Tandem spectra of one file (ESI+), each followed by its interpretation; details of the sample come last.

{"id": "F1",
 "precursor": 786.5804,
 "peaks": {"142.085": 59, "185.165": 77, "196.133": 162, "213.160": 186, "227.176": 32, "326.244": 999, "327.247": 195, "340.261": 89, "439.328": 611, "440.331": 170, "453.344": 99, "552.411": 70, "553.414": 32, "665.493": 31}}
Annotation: Tentatively CNC(C(=O)NC(C(=O)N(C)C(C(=O)N(C)C(C(=O)N(C)C(C(=O)N(C)C(C(=O)NCCc1ccccc1)C(C)C)C(C)C)C(C)C)C(C)C)C(C)C)C(C)C or a related isomer (C43H75N7O6, [M+H]+). Class: Carboxylic acids and derivatives. tR 8.4 min.
Possible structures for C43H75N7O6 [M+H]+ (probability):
  CNC(C(=O)NC(C(=O)N(C)C(C(=O)N(C)C(C(=O)N(C)C(C(=O)N(C)C(C(=O)NCCc1ccccc1)C(C)C)C(C)C)C(C)C)C(C)C)C(C)C)C(C)C, p=33%
  CC(C)C(N)C(=O)N(C)C(C(=O)N(C)C(C(=O)N(C)C(C(=O)N(C)C(C(=O)N(C)C(C(=O)NCCc1ccccc1)C(C)C)C(C)C)C(C)C)C(C)C)C(C)C (in silico), p=4%
  other, p=63%
Peak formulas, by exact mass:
  142.085 = C7H12NO2+
  185.165 = C10H21N2O+
  196.133 = C11H18NO2+
  213.160 = C11H21N2O2+

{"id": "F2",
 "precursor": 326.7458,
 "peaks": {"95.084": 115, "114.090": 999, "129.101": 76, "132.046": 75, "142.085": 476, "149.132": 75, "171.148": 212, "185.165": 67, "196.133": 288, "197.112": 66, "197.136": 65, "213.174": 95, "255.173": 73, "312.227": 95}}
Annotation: Formula: undetermined. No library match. tR 8.4 min.

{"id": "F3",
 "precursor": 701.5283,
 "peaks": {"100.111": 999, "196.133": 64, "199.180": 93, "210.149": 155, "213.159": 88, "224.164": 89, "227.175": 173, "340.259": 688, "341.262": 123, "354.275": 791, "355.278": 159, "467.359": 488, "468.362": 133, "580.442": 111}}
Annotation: Likely Rhabdopeptide 700.5, CNC(C(=O)N(C)C(CC(C)C)C(=O)N(C)C(C(=O)N(C)C(C(=O)N(C)C(C(=O)NCCc1ccccc1)C(C)C)C(C)C)C(C)C)C(C)C or a close isomer (C39H68N6O5, [M+H]+). Class: Carboxylic acids and derivatives. tR 8.4 min.
Peak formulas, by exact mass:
  100.111 = C6H14N+
  196.133 = C11H18NO2+
  199.180 = C11H23N2O+
  210.149 = C12H20NO2+
  213.159 = C11H21N2O2+
  224.164 = C13H22NO2+
  227.175 = C12H23N2O2+

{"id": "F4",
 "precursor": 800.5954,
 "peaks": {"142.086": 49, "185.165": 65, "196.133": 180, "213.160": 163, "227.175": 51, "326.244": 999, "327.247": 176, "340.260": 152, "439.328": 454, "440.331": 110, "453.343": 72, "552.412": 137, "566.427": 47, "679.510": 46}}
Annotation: Likely formula C44H77N7O6 ([M+H]+, ion C44H78N7O6+). Class: Carboxylic acids and derivatives. tR 8.9 min.
Possible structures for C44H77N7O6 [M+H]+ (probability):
  CNC(C(=O)NC(C(=O)N(C)C(C(=O)N(C)C(C(=O)N(C)C(C(=O)N(C)C(CC(C)C)C(=O)NCCc1ccccc1)C(C)C)C(C)C)C(C)C)C(C)C)C(C)C (in silico), p=12%
  Rhabdopeptide 5, CNC(CC(C)C)C(=O)N(C)C(C(=O)NC(C(=O)N(C)C(C(=O)N(C)C(C(=O)N(C)C(C(=O)NCCc1ccccc1)C(C)C)C(C)C)C(C)C)C(C)C)C(C)C, p=6%
  other, p=82%
Peak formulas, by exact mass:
  142.086 = C7H12NO2+
  185.165 = C10H21N2O+
  196.133 = C11H18NO2+
  213.160 = C11H21N2O2+
  227.175 = C12H23N2O2+

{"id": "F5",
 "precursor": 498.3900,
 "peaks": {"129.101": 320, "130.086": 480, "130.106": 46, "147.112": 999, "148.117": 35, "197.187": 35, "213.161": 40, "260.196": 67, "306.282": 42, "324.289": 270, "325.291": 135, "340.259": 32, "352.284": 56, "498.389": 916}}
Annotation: Likely formula C27H51N3O5 ([M+H]+, ion C27H52N3O5+). tR 8.9 min.
Peak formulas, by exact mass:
  130.086 = C6H12NO2+
  147.112 = C6H15N2O2+
  260.196 = C12H26N3O3+
  324.289 = C20H38NO2+ (loss of C7H14N2O3)
  352.284 = C21H38NO3+ (loss of C6H14N2O2)
  498.389 = precursor

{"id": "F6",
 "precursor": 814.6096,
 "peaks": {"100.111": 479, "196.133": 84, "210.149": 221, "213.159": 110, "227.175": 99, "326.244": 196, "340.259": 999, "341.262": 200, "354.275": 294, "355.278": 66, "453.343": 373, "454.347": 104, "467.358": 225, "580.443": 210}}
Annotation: Tentative composition C45H80N7O6+. tR 9.0 min.
Peak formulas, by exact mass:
  100.111 = C6H14N+
  196.133 = C11H18NO2+
  210.149 = C12H20NO2+
  213.159 = C11H21N2O2+

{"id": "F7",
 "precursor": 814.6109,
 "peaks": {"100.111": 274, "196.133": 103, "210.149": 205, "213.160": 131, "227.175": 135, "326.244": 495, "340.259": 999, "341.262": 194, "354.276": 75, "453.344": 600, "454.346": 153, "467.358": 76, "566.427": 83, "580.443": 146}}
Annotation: Tentative composition C45H80N7O6+. tR 9.1 min.
Peak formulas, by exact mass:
  100.111 = C6H14N+
  196.133 = C11H18NO2+
  210.149 = C12H20NO2+
  227.175 = C12H23N2O2+

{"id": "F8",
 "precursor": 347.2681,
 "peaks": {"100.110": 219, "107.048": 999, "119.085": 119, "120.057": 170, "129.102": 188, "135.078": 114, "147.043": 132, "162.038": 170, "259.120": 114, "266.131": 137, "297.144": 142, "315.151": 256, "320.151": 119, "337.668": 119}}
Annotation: Low-mass fragments fit 100.110 C6H14N+. Ranked ion formulas (unconfirmed): C21H35N2O2+ 0.19. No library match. tR 9.2 min.

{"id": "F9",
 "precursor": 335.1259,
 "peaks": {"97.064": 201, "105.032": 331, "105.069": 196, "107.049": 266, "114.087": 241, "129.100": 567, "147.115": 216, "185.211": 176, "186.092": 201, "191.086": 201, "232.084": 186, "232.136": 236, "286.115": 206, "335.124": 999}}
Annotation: Tentative composition C16H19N2O6+. This scan alone may not settle the call. tR 9.2 min.

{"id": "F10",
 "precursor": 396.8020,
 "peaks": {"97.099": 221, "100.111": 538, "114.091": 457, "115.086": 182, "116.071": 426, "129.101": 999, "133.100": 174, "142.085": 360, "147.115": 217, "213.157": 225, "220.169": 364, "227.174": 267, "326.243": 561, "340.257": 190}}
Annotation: Low-mass fragments fit 116.071 C5H10NO2+, 115.086 C5H11N2O+, 100.111 C6H14N+, 97.099 C7H13+. Formula: undetermined. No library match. tR 9.3 min.

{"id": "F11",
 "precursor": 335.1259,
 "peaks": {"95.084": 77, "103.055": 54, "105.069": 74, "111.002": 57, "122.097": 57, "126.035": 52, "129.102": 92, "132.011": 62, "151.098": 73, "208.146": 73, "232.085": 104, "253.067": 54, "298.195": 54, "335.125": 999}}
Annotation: Tentative composition C16H19N2O6+. This scan alone may not settle the call. tR 9.3 min.
Possible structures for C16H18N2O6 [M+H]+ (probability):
  Succinimidyl 4-(N-maleimidomethyl)cyclohexane-1-carboxylate, O=C(ON1C(=O)CCC1=O)C1CCC(CN2C(=O)C=CC2=O)CC1, p=31%
  other, p=69%
Peak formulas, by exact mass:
  95.084 = C7H11+
  103.055 = C8H7+
  105.069 = C8H9+
  122.097 = C8H12N+
  253.067 = C12H13O6+ (loss of C4H6N2)
  335.125 = precursor

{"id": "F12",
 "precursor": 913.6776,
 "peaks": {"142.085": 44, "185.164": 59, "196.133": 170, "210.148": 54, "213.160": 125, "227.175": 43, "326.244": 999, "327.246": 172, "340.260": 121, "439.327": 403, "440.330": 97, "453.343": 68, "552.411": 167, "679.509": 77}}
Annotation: Likely formula C50H88N8O7 ([M+H]+, ion C50H89N8O7+). This scan alone may not settle the call. tR 9.4 min.
Possible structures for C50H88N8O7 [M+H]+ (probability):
  CC(C)C(NC(=O)C(C(C)C)N(C)C)C(=O)N(C)C(C(=O)N(C)C(C(=O)N(C)C(C(=O)N(C)C(C(=O)N(C)C(C(=O)NCCc1ccccc1)C(C)C)C(C)C)C(C)C)C(C)C)C(C)C (in silico), p=8%
  CNC(CC(C)C)C(=O)N(C)C(C(=O)NC(C(=O)N(C)C(C(=O)N(C)C(C(=O)N(C)C(C(=O)N(C)C(C(=O)NCCc1ccccc1)C(C)C)C(C)C)C(C)C)C(C)C)C(C)C)C(C)C, p=4%
  other, p=88%
Peak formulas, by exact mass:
  142.085 = C7H12NO2+
  185.164 = C10H21N2O+
  196.133 = C11H18NO2+
  210.148 = C12H20NO2+
  227.175 = C12H23N2O2+

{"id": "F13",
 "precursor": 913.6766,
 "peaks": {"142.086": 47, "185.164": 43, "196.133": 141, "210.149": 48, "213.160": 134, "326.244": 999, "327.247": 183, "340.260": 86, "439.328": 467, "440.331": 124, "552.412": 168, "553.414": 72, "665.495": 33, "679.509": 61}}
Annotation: Tentative composition C50H89N8O7+. This scan alone may not settle the call. tR 9.4 min.
Possible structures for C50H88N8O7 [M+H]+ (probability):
  CC(C)C(NC(=O)C(C(C)C)N(C)C)C(=O)N(C)C(C(=O)N(C)C(C(=O)N(C)C(C(=O)N(C)C(C(=O)N(C)C(C(=O)NCCc1ccccc1)C(C)C)C(C)C)C(C)C)C(C)C)C(C)C (in silico), p=8%
  CNC(CC(C)C)C(=O)N(C)C(C(=O)NC(C(=O)N(C)C(C(=O)N(C)C(C(=O)N(C)C(C(=O)N(C)C(C(=O)NCCc1ccccc1)C(C)C)C(C)C)C(C)C)C(C)C)C(C)C)C(C)C, p=4%
  other, p=88%
Peak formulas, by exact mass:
  142.086 = C7H12NO2+
  185.164 = C10H21N2O+
  196.133 = C11H18NO2+
  210.149 = C12H20NO2+
  213.160 = C11H21N2O2+

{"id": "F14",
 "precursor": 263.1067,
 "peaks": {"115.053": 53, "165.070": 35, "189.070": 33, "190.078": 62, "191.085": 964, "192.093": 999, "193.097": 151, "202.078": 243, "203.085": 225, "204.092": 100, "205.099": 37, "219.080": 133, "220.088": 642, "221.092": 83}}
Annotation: Probably not a sample metabolite as such: calcium adduct ion, CaC11H24O2Cl+. tR 9.6 min.

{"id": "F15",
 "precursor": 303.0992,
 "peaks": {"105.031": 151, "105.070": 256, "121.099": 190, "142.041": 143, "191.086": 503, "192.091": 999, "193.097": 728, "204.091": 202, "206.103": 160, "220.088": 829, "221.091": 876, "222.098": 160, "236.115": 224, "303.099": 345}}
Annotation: Tentative composition C18H16NaO3+. Another ion of the same compound would help confirm this. tR 9.6 min.
Peak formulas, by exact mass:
  105.070 = C8H9+ (loss of C10H7NaO3)
  191.086 = C15H11+ (loss of C3H5NaO3)
  221.091 = C14H14NaO+ (loss of C4H2O2)
  303.099 = precursor

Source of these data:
Source: Photorhabdus or Xenorhabdus
Acquired on: impact
Preparation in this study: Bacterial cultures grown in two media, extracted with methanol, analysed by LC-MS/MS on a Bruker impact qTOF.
Method: Bruker impact qTOF LC-MS/MS
Extract: methanol
Material: bacterial culture extract
Project: PhotoXeno Thai screen
